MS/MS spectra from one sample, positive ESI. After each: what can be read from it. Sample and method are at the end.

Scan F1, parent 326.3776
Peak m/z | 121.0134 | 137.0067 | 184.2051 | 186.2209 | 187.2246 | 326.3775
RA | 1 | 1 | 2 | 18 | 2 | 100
assignment | - | - | C12H26N+ | C12H28N+ | - | precursor
Identity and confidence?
Likely Didecyl-dimethylammonium, CCCCCCCCCC[N+](C)(C)CCCCCCCCCC or a close isomer (C22H48N, [M]+). Retention time: 429 s.
Possible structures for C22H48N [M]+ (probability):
- Didecyl-dimethylammonium, CCCCCCCCCC[N+](C)(C)CCCCCCCCCC: 81%
- something else: 19%

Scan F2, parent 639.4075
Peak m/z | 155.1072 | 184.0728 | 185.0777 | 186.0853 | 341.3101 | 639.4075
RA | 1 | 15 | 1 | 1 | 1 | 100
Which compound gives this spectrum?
Candidate ion formulas, none certain: C33H60NaO10+ 0.30. Retention time: 430 s.

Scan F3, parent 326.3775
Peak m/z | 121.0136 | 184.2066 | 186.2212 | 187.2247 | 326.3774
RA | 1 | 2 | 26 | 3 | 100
assignment | - | C12H26N+ | C12H28N+ | - | precursor
Annotation?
Likely Didecyl-dimethylammonium, CCCCCCCCCC[N+](C)(C)CCCCCCCCCC or a close isomer (C22H48N, [M]+). Class: Organonitrogen compounds. Retention time: 431 s.
Possible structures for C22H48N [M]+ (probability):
- Didecyl-dimethylammonium, CCCCCCCCCC[N+](C)(C)CCCCCCCCCC: 81%
- something else: 19%

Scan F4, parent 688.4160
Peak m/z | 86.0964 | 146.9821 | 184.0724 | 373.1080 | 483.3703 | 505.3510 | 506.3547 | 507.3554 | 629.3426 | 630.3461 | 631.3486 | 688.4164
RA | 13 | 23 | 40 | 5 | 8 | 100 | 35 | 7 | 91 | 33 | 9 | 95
assignment | C5H12N+ | C2H5NaO4P+ | - | - | - | - | - | - | C30H55NaO10P+ (loss of C3H9N) | - | - | precursor
What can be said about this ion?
A weak lead: PC 25:1;O2, C33H64NO10P, [M+Na]+. Retention time: 440 s.

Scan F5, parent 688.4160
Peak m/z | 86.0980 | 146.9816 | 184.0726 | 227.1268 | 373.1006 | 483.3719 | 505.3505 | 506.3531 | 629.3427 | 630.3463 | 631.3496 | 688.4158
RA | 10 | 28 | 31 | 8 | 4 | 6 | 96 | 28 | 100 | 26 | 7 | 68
assignment | - | C2H5NaO4P+ | - | C12H19O4+ | - | - | - | - | C30H55NaO10P+ (loss of C3H9N) | - | - | precursor
Identity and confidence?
A weak lead: PC 25:1;O2, C33H64NO10P, [M+Na]+. Retention time: 441 s.

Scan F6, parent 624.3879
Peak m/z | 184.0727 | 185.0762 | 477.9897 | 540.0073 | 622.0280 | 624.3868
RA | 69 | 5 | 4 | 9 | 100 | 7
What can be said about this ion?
Ion formula probably C30H59NO10P+. Some main peaks are unassigned, so the spectrum may be mixed. Retention time: 450 s.

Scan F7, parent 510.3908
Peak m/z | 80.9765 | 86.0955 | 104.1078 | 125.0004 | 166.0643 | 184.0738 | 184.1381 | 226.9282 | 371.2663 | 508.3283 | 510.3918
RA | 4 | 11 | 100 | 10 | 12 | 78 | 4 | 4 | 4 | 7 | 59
assignment | - | C5H12N+ | C5H14NO+ | C2H6O4P+ | - | C5H15NO4P+ | - | - | - | - | precursor
Identity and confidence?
Likely formula C26H56NO6P ([M+H]+, ion C26H57NO6P+). A better scan would help confirm this. Retention time: 452 s.

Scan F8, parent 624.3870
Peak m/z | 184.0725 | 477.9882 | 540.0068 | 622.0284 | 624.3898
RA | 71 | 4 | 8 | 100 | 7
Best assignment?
Ion formula probably C30H59NO10P+. Some main peaks are unassigned, so the spectrum may be mixed. Retention time: 452 s.

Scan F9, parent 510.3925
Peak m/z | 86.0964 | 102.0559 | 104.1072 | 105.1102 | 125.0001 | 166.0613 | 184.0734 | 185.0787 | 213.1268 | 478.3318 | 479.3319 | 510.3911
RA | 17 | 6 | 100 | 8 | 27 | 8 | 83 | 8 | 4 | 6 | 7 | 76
assignment | C5H12N+ | - | C5H14NO+ | - | C2H6O4P+ | - | C5H15NO4P+ | - | C15H17O+ | - | - | precursor
Which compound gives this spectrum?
Probably LPC O-18:0, C26H56NO6P, as [M+H]+. Retention time: 455 s.

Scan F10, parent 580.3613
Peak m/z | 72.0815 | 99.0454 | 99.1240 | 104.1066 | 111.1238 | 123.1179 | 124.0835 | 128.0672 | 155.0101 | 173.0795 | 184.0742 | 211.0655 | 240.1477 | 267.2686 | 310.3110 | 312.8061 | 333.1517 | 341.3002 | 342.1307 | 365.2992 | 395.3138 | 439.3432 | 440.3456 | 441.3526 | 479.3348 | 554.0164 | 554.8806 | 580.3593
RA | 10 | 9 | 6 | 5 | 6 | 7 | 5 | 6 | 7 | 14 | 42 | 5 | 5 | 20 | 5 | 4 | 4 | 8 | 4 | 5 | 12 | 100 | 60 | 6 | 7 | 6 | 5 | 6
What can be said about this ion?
Losses from the precursor: C2H8NO4P to 439.3432. By mass alone: 104.1066 C5H14NO+. Retention time: 465 s.

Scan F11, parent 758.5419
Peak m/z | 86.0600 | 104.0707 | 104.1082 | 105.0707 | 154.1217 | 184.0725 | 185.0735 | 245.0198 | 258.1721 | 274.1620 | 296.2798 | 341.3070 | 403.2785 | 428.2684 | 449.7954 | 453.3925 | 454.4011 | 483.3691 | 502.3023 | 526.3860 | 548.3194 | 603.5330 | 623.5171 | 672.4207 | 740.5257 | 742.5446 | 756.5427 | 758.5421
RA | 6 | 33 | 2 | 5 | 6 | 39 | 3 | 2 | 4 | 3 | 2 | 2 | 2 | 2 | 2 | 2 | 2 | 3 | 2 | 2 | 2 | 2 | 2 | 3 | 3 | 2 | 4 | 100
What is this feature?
By mass alone: 104.0707 C4H10NO2+, 86.0600 C4H8NO+. Retention time: 475 s.

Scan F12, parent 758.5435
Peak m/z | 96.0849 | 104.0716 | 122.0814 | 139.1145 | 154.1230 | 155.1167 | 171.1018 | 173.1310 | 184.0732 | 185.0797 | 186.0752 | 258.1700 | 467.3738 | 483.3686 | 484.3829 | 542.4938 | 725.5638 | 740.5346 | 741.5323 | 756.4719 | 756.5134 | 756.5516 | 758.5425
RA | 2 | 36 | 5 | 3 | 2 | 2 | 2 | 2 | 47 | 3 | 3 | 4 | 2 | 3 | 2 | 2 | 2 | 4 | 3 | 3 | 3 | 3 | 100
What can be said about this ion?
By mass alone: 154.1230 C9H16NO+, 122.0814 C4H12NO3+. Retention time: 478 s.

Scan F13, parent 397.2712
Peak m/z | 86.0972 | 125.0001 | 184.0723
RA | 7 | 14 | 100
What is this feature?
Candidate ion formulas, none certain: C19H42O6P+ 0.19. Retention time: 482 s.

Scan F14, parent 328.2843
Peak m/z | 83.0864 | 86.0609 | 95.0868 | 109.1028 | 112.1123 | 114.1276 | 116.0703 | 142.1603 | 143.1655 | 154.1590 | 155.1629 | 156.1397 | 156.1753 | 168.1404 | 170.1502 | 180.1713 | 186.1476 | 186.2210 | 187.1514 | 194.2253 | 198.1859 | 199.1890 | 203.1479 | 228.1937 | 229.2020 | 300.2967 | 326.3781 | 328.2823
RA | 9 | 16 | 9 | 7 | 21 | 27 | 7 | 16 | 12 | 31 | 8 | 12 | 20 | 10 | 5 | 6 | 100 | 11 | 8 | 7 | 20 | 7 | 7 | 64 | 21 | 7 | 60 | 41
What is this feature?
The ion is C19H38NO3+. A better scan would help confirm this. Retention time: 489 s.

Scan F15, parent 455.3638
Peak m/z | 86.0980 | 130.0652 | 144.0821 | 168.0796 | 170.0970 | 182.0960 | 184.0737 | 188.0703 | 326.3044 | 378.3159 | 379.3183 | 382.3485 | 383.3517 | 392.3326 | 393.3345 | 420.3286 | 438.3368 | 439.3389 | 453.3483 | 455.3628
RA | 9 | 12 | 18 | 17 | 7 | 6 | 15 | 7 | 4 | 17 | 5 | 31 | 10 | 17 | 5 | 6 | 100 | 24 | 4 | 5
assignment | - | C9H8N+ | - | C12H10N+ | C12H12N+ | C13H12N+ | - | C11H10NO2+ | C20H40NO2+ | C27H40N+ (loss of C2H7NO2) | - | - | - | - | - | - | C29H44NO2+ (loss of NH3) | - | - | precursor
What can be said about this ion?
Ion formula probably C29H47N2O2+. A better scan would help confirm this. Retention time: 490 s.

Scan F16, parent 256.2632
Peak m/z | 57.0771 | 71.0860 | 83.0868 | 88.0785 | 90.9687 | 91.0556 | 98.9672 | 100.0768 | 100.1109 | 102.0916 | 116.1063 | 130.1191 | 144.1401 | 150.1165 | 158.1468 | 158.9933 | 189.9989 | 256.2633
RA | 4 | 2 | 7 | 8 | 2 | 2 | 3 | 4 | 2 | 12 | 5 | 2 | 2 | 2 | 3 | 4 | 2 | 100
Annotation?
Likely formula C16H33NO ([M+H]+, ion C16H34NO+). Retention time: 491 s.

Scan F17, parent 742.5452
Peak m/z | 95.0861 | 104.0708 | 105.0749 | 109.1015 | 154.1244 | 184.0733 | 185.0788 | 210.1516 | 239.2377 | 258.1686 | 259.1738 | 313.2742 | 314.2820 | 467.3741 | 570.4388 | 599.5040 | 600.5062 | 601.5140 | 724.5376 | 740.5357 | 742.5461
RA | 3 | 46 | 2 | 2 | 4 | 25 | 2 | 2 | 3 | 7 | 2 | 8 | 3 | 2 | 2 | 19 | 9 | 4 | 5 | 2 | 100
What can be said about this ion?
By mass alone: 109.1015 C8H13+, 104.0708 C4H10NO2+, 95.0861 C7H11+. Retention time: 502 s.

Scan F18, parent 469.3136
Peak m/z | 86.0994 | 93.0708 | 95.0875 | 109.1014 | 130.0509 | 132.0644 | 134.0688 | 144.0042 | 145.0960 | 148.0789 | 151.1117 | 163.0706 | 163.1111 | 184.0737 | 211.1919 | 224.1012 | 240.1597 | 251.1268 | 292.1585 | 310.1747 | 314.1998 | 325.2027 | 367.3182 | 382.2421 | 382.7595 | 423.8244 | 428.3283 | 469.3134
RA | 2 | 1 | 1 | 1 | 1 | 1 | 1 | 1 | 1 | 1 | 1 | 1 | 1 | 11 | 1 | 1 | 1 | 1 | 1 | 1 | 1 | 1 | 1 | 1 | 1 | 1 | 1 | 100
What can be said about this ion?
By mass alone: 151.1117 C10H15O+, 109.1014 C8H13+. Retention time: 505 s.

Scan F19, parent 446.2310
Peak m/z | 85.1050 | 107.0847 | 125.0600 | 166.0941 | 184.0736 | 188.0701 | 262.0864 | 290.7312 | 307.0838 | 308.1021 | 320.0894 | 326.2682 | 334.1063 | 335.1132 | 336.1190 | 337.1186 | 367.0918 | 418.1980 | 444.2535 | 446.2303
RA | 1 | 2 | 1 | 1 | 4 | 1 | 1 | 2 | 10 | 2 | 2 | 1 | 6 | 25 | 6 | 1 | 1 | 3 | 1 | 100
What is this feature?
Candidate ion formulas, none certain: C20H36N3O6S+ 0.18. By mass alone: 107.0847 C8H11+. Retention time: 511 s.

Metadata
Acquired on: impact
Run type: medium control
Time: 72 h
Medium: Soothill artificial sputum medium
Setting: static 24-well plate, 37 C
Dataset: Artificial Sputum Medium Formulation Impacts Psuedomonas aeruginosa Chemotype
